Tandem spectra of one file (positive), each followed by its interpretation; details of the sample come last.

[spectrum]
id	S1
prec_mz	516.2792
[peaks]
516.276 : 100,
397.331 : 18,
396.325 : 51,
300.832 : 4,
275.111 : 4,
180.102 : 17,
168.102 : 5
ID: Tentative composition C27H43NNaO5S+. Elutes at 273 s.

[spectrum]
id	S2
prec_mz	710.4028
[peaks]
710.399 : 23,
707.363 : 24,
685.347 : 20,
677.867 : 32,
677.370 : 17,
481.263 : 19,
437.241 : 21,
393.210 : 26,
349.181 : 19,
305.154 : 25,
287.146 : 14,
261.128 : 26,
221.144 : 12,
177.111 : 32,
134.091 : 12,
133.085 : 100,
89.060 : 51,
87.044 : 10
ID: Small ions: 89.060 C4H9O2+, 87.044 C4H7O2+. Commonly read as 89.060 (polyethylene glycol unit), though other structures fit. Elutes at 245 s.

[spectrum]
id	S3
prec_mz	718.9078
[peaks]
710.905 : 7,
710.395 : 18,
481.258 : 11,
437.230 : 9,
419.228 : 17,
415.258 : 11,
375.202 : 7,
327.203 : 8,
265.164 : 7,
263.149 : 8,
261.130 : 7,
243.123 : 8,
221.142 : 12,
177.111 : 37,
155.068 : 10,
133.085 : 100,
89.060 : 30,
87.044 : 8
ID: Small ions: 89.060 C4H9O2+, 87.044 C4H7O2+. Commonly read as 89.060 (polyethylene glycol unit), though other structures fit. Elutes at 247 s.

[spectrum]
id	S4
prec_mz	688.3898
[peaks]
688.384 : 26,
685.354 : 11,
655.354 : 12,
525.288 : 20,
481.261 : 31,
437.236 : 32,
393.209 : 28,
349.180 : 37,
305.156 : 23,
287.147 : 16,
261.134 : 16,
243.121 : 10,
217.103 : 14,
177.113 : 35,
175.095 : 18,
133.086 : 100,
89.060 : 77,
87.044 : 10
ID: Small ions: 89.060 C4H9O2+, 87.044 C4H7O2+. Commonly read as 89.060 (polyethylene glycol unit), though other structures fit. Candidate ion formulas, none certain: C34H58NO13+ (score 0.36, explains 93%). Elutes at 245 s.

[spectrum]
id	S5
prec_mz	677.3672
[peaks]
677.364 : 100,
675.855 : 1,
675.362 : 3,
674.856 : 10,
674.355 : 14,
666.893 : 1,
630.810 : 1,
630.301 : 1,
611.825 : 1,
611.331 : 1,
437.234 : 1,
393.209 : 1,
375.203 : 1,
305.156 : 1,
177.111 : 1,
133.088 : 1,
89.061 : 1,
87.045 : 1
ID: Small ions: 89.061 C4H9O2+, 87.045 C4H7O2+. Elutes at 239 s.

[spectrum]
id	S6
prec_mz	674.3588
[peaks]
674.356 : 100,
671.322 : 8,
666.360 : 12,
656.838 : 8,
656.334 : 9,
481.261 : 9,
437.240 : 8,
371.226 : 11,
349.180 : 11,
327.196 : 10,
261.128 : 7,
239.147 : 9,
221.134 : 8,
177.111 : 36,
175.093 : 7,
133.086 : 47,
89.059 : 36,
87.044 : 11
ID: Small ions: 89.059 C4H9O2+, 87.044 C4H7O2+. Commonly read as 89.059 (polyethylene glycol unit), though other structures fit. Elutes at 241 s.

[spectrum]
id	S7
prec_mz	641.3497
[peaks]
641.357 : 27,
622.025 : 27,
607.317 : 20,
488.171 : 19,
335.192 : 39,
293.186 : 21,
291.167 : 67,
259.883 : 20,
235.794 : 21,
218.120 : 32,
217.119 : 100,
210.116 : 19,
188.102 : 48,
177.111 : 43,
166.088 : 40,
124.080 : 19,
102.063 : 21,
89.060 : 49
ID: Small ions: 89.060 C4H9O2+. Commonly read as 89.060 (polyethylene glycol unit), though other structures fit. Elutes at 293 s.

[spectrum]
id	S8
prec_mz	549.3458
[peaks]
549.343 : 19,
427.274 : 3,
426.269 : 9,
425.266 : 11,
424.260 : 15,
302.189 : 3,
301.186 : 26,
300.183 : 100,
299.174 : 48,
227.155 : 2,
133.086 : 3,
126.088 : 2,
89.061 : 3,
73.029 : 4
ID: Likely formula C32H44N4O4 ([M+H]+, ion C32H45N4O4+). Likely class: Tetrapyrroles and derivatives. A better scan would help confirm this. Elutes at 290 s.

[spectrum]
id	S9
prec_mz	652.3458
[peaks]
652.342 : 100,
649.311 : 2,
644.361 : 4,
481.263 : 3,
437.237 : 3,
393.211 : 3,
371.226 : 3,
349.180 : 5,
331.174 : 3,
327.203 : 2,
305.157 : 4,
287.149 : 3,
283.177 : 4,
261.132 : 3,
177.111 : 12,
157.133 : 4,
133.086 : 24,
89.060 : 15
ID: Small ions: 89.060 C4H9O2+. Commonly read as 89.060 (polyethylene glycol unit), though other structures fit. Elutes at 241 s.

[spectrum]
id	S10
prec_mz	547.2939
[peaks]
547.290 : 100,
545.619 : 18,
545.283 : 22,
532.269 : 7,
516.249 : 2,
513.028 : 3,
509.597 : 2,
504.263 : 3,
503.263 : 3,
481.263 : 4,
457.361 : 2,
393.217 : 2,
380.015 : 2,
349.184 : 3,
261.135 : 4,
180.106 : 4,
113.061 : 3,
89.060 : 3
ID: Neutral losses: CH5N to 516.249. Small ions: 89.060 C4H9O2+. Elutes at 249 s.

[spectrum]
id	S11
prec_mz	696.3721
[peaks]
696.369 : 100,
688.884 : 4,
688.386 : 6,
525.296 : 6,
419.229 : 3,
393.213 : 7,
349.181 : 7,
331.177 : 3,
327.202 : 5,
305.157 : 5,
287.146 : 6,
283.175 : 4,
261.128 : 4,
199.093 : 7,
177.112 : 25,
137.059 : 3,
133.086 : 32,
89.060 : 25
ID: Small ions: 89.060 C4H9O2+. Commonly read as 89.060 (polyethylene glycol unit), though other structures fit. Elutes at 245 s.

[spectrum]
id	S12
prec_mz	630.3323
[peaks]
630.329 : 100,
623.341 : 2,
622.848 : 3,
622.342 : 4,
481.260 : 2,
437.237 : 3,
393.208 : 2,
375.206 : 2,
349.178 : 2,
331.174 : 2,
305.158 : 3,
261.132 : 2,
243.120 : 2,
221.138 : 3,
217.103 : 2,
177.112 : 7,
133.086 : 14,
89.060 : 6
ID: Small ions: 89.060 C4H9O2+. Commonly read as 89.060 (polyethylene glycol unit), though other structures fit. Elutes at 239 s.

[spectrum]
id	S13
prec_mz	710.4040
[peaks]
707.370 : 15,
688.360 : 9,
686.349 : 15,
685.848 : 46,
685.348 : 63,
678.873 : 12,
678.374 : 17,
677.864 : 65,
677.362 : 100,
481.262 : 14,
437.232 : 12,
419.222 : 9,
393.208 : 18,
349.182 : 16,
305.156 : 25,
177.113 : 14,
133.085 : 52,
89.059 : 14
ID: Neutral losses: CH4O to 678.374. Small ions: 89.059 C4H9O2+. Elutes at 244 s.

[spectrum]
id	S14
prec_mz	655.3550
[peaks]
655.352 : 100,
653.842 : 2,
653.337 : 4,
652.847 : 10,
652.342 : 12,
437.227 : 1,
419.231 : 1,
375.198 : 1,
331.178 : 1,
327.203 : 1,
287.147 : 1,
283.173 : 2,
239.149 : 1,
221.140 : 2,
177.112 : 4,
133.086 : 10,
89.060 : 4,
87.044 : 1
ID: Tentative composition C30H55O15+. A better scan would help confirm this. Elutes at 239 s.

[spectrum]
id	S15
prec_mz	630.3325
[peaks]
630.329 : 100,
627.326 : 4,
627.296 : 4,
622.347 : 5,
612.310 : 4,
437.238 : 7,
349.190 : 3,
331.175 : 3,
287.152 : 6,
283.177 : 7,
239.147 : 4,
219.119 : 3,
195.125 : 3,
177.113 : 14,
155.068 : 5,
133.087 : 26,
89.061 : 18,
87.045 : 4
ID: Small ions: 89.061 C4H9O2+, 87.045 C4H7O2+. Commonly read as 89.061 (polyethylene glycol unit), though other structures fit. Elutes at 238 s.

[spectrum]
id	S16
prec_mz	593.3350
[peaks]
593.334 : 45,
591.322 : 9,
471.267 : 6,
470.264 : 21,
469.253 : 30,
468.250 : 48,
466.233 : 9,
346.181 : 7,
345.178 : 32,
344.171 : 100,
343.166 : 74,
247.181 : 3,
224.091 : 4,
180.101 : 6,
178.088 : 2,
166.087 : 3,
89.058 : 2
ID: Likely formula C33H44N4O6 ([M+H]+, ion C33H45N4O6+). Likely class: Tetrapyrroles and derivatives. Elutes at 263 s.
Chance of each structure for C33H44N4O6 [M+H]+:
- CCC1=C(C)C(=O)NC1CC1=NC(=Cc2[nH]c(CC3NC(=O)C(CC)C3C)c(C)c2CCC(=O)O)C(CCC(=O)O)=C1C (in silico) (0.12)
- CCC=C(C)C(Cc1[nH]c(C=C2N=C(CC3NC(=O)C(C)=C3CC)C(C)=C2CCC(=O)O)c(CCC(=O)O)c1C)NC=O (0.04)
- other (0.84)

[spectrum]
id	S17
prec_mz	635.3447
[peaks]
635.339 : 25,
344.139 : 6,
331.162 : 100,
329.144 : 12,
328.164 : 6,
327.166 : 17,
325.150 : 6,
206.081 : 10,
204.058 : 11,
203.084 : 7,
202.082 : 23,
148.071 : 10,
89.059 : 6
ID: Tentative composition C33H48N4NaO7+. Another ion of the same compound would help confirm this. Elutes at 291 s.

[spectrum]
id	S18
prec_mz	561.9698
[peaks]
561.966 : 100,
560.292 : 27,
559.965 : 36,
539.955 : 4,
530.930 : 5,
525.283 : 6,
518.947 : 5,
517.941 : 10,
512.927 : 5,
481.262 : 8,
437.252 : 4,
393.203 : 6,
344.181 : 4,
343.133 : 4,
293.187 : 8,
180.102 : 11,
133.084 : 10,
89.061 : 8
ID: Neutral losses: CH5N to 530.930. Small ions: 89.061 C4H9O2+. Commonly read as 89.061 (polyethylene glycol unit), though other structures fit. Elutes at 251 s.

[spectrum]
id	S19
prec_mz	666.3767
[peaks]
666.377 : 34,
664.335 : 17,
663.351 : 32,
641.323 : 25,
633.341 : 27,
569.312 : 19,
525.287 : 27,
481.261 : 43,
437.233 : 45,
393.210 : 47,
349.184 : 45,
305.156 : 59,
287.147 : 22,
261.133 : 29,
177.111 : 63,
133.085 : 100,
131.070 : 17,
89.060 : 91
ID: Small ions: 89.060 C4H9O2+. Commonly read as 89.060 (polyethylene glycol unit), though other structures fit. Elutes at 242 s.

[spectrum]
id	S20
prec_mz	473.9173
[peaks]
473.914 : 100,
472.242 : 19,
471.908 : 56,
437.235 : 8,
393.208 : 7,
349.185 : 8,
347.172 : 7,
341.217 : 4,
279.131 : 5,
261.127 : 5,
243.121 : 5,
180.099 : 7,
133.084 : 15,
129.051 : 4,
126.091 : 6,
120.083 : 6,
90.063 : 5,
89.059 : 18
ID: Small ions: 89.059 C4H9O2+. Commonly read as 89.059 (polyethylene glycol unit), though other structures fit. Elutes at 245 s.

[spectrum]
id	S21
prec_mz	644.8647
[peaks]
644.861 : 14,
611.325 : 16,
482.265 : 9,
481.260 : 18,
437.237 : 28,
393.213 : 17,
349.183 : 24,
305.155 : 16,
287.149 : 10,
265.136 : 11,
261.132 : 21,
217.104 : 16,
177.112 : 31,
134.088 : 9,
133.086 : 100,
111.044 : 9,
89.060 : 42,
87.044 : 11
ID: Small ions: 89.060 C4H9O2+, 87.044 C4H7O2+. Commonly read as 89.060 (polyethylene glycol unit), though other structures fit. Elutes at 241 s.

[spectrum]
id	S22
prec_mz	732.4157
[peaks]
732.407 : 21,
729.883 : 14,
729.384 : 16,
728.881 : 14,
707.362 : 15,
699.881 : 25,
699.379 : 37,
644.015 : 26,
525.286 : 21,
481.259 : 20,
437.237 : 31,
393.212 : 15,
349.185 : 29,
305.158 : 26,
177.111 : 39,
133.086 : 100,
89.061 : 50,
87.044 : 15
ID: Small ions: 89.061 C4H9O2+, 87.044 C4H7O2+. Commonly read as 89.061 (polyethylene glycol unit), though other structures fit. Candidate ion formulas, none certain: C36H62NO14+ (score 0.24, explains 71%). Elutes at 247 s.

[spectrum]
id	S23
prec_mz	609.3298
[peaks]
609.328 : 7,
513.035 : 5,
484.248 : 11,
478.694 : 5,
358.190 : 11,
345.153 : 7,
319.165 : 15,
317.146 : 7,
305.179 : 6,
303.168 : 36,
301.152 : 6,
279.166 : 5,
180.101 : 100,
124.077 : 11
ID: Likely formula C33H44N4O7 ([M+H]+, ion C33H45N4O7+). Likely class: Tetrapyrroles and derivatives. Elutes at 283 s.
Chance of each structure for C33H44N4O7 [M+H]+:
- CCC1=C(C)C(Cc2[nH]c(Cc3[nH]c(CC4NC(=O)C(C)=C4CCO)c(C)c3CCC(=O)O)c(CCC(=O)O)c2C)NC1=O (0.30)
- CC=C1C(=O)NC(Cc2[nH]c(Cc3[nH]c(=CC4NC(=O)C(C)C4CC)c(=CO)c3CCC(=O)O)c(CCC(=O)O)c2C)C1C (0.04)
- CCC1C(=O)NC(Cc2[nH]c(Cc3[nH]c(C=C4NC(=O)C(C)C4CC)c(C)c3CCC(=O)O)c(CCC(=O)O)c2C)C1=CO (0.04)
- other (0.62)

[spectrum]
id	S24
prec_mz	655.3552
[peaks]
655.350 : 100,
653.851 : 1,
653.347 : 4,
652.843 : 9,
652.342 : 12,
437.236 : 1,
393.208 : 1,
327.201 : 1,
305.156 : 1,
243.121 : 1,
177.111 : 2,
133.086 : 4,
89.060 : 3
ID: Tentative composition C30H55O15+. A better scan would help confirm this. Elutes at 242 s.

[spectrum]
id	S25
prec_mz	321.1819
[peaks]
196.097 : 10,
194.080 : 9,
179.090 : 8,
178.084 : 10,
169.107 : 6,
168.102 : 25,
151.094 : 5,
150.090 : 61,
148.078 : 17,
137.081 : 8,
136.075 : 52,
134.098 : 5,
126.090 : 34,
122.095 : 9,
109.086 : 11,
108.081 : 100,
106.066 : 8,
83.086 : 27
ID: Likely formula C17H24N2O4 ([M+H]+, ion C17H25N2O4+). Elutes at 256 s.

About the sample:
Organism or sample type: Homo sapiens
Acquired on: maXis
Clinical group: Crohn's disease
Material: feces
Project: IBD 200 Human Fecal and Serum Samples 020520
